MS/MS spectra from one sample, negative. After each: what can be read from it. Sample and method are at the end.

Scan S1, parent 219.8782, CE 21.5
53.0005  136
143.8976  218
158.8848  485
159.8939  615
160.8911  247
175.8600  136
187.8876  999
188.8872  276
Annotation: Likely inorganic or metal-containing ion. Estimated probability 0.80. It comes off at 10.1 min.

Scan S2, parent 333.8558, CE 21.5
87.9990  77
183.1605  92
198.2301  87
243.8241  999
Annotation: Likely inorganic or metal-containing ion. A better scan would help confirm this. Estimated probability 0.78. It comes off at 10.2 min.

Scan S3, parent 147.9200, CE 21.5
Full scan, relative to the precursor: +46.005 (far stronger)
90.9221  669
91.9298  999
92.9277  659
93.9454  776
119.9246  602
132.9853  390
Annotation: Likely inorganic or metal-containing ion. Estimated probability 0.80. It comes off at 10.2 min.

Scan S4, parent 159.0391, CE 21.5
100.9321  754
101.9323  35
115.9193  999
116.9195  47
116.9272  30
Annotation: Likely inorganic or metal-containing ion. Estimated probability 0.80. The spectrum may be mixed. It comes off at 10.2 min.

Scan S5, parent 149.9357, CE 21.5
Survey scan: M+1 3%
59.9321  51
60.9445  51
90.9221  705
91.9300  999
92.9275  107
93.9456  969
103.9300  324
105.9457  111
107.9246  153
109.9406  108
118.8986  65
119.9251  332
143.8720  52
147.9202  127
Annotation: Likely inorganic or metal-containing ion. Estimated probability 0.80. It comes off at 10.2 min.

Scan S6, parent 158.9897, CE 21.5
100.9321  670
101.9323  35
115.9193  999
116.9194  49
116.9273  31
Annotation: Likely inorganic or metal-containing ion. Estimated probability 0.80. The spectrum may be mixed. It comes off at 10.3 min.

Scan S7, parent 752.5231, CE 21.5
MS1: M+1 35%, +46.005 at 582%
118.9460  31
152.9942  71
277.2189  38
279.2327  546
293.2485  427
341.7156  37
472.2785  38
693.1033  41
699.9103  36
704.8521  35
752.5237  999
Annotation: Tentative composition C42H75NO8P-. It comes off at 10.2 min.
Annotated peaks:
  752.5237 = C42H75NO8P- precursor
  293.2485 = C19H33O2-
  279.2327 = C18H31O2-

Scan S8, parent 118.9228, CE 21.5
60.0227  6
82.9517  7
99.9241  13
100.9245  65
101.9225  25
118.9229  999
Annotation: Likely inorganic or metal-containing ion. Estimated probability 0.80. It comes off at 10.2 min.

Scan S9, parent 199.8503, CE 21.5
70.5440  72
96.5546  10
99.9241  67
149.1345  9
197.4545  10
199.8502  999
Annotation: Likely inorganic or metal-containing ion. A better scan would help confirm this. Estimated probability 0.78. It comes off at 10.2 min.

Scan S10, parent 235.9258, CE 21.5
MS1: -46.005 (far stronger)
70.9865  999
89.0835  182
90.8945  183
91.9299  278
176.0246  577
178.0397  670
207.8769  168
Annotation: Likely inorganic or metal-containing ion. A better scan would help confirm this. Estimated probability 0.78. It comes off at 10.2 min.

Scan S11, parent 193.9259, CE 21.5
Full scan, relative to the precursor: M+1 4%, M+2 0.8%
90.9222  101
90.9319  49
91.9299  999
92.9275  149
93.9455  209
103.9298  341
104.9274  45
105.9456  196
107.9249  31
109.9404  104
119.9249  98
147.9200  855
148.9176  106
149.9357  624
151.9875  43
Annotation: Likely inorganic or metal-containing ion. Estimated probability 0.80. It comes off at 10.2 min.

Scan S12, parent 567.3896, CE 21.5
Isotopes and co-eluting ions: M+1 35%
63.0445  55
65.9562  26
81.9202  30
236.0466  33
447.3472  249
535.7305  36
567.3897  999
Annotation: Tentative composition C32H55O8-. A better scan would help confirm this. Estimated probability 0.79. It comes off at 10.2 min.
Annotated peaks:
  567.3897 = C32H55O8- precursor
  447.3472 = C28H47O4- loss of C4H8O4
  63.0445 = C2H7O2-

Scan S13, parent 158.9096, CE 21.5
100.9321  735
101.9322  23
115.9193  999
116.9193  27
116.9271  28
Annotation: Likely inorganic or metal-containing ion. Estimated probability 0.80. The spectrum may be mixed. It comes off at 10.2 min.

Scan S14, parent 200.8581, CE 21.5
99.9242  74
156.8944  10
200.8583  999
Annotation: Likely inorganic or metal-containing ion. A better scan would help confirm this. Estimated probability 0.78. It comes off at 10.2 min.

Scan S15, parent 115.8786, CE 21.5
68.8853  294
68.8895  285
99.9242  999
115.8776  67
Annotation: Likely inorganic or metal-containing ion. Estimated probability 0.80. The spectrum may be mixed. It comes off at 10.2 min.

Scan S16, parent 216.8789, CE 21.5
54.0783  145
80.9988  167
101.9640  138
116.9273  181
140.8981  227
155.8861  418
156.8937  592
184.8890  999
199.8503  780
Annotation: Likely inorganic or metal-containing ion. Estimated probability 0.80. The spectrum may be mixed. It comes off at 10.2 min.

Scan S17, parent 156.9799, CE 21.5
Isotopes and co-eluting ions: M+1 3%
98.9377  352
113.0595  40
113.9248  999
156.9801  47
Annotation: Likely inorganic or metal-containing ion. Estimated probability 0.80. It comes off at 10.2 min.

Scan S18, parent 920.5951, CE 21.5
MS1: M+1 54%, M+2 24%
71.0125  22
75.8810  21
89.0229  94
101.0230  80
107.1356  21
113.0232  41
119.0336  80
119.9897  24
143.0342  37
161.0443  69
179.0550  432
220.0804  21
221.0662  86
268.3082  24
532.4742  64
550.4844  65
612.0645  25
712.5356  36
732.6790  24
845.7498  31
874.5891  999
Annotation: Tentative composition C47H86NO16-. Estimated probability 0.69. It comes off at 10.3 min.
Annotated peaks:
  874.5891 = C46H84NO14- loss of CH2O2
  550.4844 = C34H64NO4-
  532.4742 = C34H62NO3-
  221.0662 = C8H13O7-
  179.0550 = C6H11O6-

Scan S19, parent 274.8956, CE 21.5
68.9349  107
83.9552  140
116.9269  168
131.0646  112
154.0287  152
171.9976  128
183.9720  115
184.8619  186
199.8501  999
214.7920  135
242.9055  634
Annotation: Likely inorganic or metal-containing ion. Estimated probability 0.80. It comes off at 10.2 min.

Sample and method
Sample origin: Solanum lycopersicum
Instrument: Thermo Q Exactive Plus Orbitrap
Study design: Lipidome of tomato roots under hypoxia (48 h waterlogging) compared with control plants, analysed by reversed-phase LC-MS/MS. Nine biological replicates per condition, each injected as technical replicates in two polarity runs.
Sample metadata: strain: Moneymaker; extract: isopropanol/chloroform/methanol lipid extraction; treatment: control (no waterlogging); material: roots; method: C30 reversed phase, negative mode
Data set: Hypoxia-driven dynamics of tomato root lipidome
